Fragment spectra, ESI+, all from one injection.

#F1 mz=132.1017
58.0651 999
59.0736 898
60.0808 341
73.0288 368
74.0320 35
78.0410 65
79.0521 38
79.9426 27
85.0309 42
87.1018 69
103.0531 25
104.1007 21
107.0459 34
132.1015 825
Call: Likely Beta-alanine betaine, C[N+](C)(C)CCC(=O)[O-] or a close isomer (C6H13NO2, [M+H]+). Class: Organonitrogen compounds. Confidence 0.76. tR 2.1 min.
Peaks: 132.1015: C6H14NO2+ precursor | 73.0288: C3H5O2+ | 60.0808: C3H10N+ protonated trimethylamine | 58.0651: C3H8N+ dimethyliminium
Structure candidates for C6H13NO2 [M+H]+, most likely first: Beta-alanine betaine, C[N+](C)(C)CCC(=O)[O-] 0.76 | not listed 0.24

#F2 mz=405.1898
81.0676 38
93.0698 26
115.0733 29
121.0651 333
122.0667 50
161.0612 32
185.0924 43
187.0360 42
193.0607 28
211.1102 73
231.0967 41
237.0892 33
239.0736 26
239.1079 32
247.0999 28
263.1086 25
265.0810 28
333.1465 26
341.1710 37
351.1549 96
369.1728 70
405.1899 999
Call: Ion formula probably C22H29O7+. Confidence 0.57. tR 2.6 min.
Peaks: 405.1899: C22H29O7+ precursor | 369.1728: C22H25O5+ | 341.1710: C21H25O4+ | 333.1465: C22H21O3+ | 239.1079: C16H15O2+ | 211.1102: C15H15O+ | 121.0651: C8H9O+ | 93.0698: C7H9+

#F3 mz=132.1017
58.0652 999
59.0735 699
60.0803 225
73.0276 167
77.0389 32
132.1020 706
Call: Likely Beta-alanine betaine, C[N+](C)(C)CCC(=O)[O-] or a close isomer (C6H13NO2, [M+H]+). Class: Organonitrogen compounds. Confidence 0.76. tR 2.5 min.
Peaks: 132.1020: C6H14NO2+ precursor | 73.0276: C3H5O2+ | 60.0803: C3H10N+ protonated trimethylamine | 58.0652: C3H8N+ dimethyliminium
Structure candidates for C6H13NO2 [M+H]+, most likely first: Beta-alanine betaine, C[N+](C)(C)CCC(=O)[O-] 0.76 | not listed 0.24

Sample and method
Acquired on: 6545 Quadrupole Time-of-Flight (Agilent)
Preparation in this study: Fungi grown on solid agar plates, extracted with EtOAc, analysed by LC-MS on an Agilent 6545 Q-TOF in positive mode.
Run details: run type: medium control; medium: YES agar
Project: CMB-F115 Scopulariopsis Lipodepsipeptides
